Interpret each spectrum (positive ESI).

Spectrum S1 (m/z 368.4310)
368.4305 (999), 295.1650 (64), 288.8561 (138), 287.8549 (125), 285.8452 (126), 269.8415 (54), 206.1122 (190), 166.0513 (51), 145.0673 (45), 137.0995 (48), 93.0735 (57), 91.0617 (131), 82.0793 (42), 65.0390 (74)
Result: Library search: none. Formula: undetermined. By mass alone: 65.0390 C5H5+. tR 6.2 min.

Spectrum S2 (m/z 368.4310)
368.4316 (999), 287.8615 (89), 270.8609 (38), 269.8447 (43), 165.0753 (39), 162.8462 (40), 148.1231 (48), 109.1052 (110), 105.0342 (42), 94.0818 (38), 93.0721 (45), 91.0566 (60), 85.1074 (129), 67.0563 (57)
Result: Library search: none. Formula: undetermined. tR 6.0 min.

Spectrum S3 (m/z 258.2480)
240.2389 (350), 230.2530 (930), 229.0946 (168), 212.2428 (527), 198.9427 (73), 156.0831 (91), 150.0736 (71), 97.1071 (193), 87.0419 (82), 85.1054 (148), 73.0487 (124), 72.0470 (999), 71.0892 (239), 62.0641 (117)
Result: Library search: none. Formula: undetermined. Mass differences fit CO to 230.2530, CH2O2 to 212.2428. tR 5.4 min.

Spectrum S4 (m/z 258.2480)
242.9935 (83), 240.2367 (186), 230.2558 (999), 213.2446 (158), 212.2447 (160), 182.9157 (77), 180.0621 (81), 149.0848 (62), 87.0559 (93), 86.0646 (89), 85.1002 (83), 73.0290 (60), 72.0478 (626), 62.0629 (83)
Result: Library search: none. Formula: undetermined. Mass differences fit H2O to 240.2367. tR 5.5 min.

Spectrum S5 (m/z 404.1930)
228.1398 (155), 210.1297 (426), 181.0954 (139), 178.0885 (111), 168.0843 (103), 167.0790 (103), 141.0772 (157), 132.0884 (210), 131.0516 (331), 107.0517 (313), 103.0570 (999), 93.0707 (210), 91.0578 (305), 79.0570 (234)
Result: Tentative composition C22H30NO4S+. A better scan would help confirm this. tR 6.5 min.

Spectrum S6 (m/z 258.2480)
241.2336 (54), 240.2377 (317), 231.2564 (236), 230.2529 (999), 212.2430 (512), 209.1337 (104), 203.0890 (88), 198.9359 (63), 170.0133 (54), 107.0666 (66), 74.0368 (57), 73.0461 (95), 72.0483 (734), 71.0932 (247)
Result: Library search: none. Formula: undetermined. Mass differences fit H2O to 240.2377, CO to 230.2529, CH2O2 to 212.2430. tR 5.5 min.

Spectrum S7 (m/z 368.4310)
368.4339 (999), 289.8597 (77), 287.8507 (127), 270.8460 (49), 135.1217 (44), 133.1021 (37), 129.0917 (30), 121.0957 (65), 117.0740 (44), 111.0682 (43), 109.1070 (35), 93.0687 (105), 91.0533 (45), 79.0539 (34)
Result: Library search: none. Formula: undetermined. By mass alone: 133.1021 C10H13+. tR 5.8 min.

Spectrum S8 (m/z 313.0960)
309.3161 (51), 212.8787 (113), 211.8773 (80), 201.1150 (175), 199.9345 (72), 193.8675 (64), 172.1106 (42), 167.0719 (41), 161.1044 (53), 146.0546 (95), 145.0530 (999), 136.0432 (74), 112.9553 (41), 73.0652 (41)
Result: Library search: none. Formula candidates: C15H13N4O4+ (score 0.16, explains 47%). tR 6.8 min.

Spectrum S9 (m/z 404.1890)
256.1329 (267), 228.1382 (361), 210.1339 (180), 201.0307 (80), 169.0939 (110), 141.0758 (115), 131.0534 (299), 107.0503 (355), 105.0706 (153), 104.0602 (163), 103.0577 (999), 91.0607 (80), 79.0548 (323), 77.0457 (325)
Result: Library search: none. Formula: undetermined. By mass alone: 107.0503 C7H7O+, 105.0706 C8H9+, 79.0548 C6H7+. tR 6.4 min.

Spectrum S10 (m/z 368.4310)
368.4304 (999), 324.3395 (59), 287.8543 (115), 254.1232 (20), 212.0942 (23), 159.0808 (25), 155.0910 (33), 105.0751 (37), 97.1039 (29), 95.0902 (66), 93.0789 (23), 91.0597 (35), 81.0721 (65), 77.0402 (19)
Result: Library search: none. Formula: undetermined. tR 5.9 min.

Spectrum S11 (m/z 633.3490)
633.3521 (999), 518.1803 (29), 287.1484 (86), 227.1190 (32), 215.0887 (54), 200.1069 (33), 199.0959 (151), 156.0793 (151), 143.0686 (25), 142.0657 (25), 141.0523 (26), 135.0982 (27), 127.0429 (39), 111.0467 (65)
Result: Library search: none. Formula: undetermined. By mass alone: 142.0657 C10H8N+. tR 6.0 min.

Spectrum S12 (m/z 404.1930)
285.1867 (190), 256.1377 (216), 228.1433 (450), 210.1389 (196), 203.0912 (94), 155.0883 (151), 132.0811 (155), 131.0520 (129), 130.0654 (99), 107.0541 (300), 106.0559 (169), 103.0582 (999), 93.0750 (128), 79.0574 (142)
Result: Tentative composition C22H30NO4S+. A better scan would help confirm this. Estimated probability 0.80. tR 6.5 min.
Assigned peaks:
  m/z 285.1867 C19H25O2+ (loss of C3H5NO2S)
  m/z 256.1377 C13H22NO2S+ (loss of C9H8O2)
  m/z 228.1433 C12H22NOS+ (loss of C10H8O3)
  m/z 203.0912 C13H15S+
  m/z 132.0811 C9H10N+
  m/z 130.0654 C9H8N+
  m/z 107.0541 C4H11OS+
  m/z 103.0582 C5H11S+

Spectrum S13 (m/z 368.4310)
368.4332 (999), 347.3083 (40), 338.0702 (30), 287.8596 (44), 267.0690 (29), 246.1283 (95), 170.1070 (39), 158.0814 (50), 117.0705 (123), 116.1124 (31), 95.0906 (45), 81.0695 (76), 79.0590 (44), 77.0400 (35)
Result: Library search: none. Formula: undetermined. By mass alone: 117.0705 C9H9+. tR 6.0 min.

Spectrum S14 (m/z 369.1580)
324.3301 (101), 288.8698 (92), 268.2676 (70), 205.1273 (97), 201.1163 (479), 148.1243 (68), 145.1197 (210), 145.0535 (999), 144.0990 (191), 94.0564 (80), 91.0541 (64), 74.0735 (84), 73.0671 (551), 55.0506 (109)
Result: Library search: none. Formula: undetermined. By mass alone: 91.0541 C7H7+. tR 5.6 min.

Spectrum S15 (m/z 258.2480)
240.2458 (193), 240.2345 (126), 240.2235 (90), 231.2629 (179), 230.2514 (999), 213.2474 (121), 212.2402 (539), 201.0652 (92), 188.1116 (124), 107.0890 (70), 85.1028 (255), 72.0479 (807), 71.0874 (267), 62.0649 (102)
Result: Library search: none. Formula: undetermined. Mass differences fit CO to 230.2514. tR 5.5 min.

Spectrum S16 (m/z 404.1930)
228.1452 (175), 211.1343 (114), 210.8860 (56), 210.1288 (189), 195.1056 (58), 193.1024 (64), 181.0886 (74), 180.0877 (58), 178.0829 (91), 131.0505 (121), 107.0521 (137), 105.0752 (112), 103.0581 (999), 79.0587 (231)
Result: Tentative composition C22H30NO4S+. A better scan would help confirm this. Estimated probability 0.78. tR 6.5 min.
Assigned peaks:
  m/z 211.1343 C12H19O3+ (loss of C10H11NOS)
  m/z 210.1288 C15H16N+ (loss of C7H14O4S)
  m/z 193.1024 C15H13+
  m/z 131.0505 C9H7O+
  m/z 103.0581 C5H11S+

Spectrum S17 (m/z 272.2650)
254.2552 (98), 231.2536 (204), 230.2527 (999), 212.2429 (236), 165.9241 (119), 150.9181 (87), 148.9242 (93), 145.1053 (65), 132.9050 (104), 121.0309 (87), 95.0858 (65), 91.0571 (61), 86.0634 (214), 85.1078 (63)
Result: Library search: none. Formula: undetermined. Mass differences fit C2H2O to 230.2527, C2H4O2 to 212.2429. tR 5.7 min.

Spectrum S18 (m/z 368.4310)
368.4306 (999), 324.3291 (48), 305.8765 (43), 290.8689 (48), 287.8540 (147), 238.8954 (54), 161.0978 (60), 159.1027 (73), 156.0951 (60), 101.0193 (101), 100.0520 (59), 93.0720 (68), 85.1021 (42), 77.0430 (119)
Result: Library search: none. Formula: undetermined. By mass alone: 159.1027 C8H15O3+, 85.1021 C6H13+. tR 6.1 min.

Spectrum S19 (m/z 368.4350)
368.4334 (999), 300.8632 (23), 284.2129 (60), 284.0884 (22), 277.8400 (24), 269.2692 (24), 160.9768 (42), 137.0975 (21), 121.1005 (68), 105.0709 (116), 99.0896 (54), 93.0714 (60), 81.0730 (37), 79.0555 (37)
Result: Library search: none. Formula: undetermined. By mass alone: 137.0975 C9H13O+, 105.0709 C8H9+, 79.0555 C6H7+. tR 6.2 min.

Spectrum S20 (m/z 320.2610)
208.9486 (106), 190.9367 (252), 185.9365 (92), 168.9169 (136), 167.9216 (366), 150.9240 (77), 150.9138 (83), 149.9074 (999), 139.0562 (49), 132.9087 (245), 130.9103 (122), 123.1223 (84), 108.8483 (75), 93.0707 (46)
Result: Tentative composition C20H34NO2+. Much of the strong signal is not assigned to this ion. tR 6.2 min.

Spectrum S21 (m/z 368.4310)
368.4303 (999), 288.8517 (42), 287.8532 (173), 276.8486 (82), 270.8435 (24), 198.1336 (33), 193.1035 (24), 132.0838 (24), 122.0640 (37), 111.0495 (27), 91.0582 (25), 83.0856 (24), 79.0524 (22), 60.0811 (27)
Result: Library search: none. Formula: undetermined. By mass alone: 83.0856 C6H11+, 60.0811 C3H10N+. tR 6.0 min.

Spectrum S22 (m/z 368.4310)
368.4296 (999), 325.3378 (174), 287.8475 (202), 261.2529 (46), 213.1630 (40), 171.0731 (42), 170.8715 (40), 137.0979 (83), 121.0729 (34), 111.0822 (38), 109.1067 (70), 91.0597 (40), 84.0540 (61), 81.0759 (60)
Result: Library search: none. Formula: undetermined. tR 6.0 min.

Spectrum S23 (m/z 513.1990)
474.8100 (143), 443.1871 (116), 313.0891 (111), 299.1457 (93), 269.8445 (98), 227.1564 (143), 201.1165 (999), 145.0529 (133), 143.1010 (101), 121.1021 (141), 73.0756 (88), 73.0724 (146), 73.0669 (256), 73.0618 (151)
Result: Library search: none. Formula: undetermined. By mass alone: 121.1021 C9H13+. tR 6.2 min.

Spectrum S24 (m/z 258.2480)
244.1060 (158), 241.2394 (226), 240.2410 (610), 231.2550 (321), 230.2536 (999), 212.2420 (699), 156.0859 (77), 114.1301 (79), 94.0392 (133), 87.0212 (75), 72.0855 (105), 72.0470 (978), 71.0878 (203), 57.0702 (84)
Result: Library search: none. Formula: undetermined. Mass differences fit CO to 230.2536, CH2O2 to 212.2420. By mass alone: 57.0702 C4H9+. tR 5.4 min.

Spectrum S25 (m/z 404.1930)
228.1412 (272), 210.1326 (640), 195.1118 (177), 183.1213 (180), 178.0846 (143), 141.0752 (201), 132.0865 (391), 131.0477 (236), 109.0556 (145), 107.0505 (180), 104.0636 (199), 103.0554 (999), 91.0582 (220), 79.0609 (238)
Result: Tentative composition C22H30NO4S+. A better scan would help confirm this. Estimated probability 0.78. tR 6.5 min.
Assigned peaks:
  m/z 210.1326 C12H20NS+ (loss of C10H10O4)
  m/z 183.1213 C11H19S+
  m/z 141.0752 C8H13S+
  m/z 107.0505 C7H7O+
  m/z 104.0636 C8H8+•
  m/z 103.0554 C8H7+
  m/z 91.0582 C4H11S+

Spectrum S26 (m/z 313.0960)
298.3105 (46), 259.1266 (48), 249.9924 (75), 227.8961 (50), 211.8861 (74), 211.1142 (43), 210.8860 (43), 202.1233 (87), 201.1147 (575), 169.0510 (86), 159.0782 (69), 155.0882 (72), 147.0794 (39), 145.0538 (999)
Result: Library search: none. Formula candidates: C15H13N4O4+ (score 0.18, explains 46%). tR 6.8 min.

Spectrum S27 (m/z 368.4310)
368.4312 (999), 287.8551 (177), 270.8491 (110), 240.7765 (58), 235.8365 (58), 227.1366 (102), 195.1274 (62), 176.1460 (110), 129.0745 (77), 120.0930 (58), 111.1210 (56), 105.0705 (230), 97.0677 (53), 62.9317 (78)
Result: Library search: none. Formula: undetermined. By mass alone: 105.0705 C8H9+. tR 6.1 min.

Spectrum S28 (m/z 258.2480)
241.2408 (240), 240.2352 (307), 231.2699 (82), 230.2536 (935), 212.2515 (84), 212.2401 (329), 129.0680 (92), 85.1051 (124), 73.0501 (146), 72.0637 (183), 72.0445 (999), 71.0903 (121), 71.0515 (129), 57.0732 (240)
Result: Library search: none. Formula: undetermined. Mass differences fit CO to 230.2536. tR 5.5 min.

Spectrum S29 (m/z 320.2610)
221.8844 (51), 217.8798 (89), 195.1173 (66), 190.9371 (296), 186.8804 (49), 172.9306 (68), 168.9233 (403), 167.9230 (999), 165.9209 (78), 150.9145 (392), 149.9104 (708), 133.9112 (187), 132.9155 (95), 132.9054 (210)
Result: Tentative composition C20H34NO2+. Much of the strong signal is not assigned to this ion. tR 6.2 min.

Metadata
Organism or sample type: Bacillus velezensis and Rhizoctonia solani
Mass spectrometer: Xevo G2 Q-Tof
Preparation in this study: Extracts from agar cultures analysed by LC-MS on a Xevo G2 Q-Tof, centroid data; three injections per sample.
Treatment: co-culture with R. solani
Setting: co-culture zone, pathogen side
Study: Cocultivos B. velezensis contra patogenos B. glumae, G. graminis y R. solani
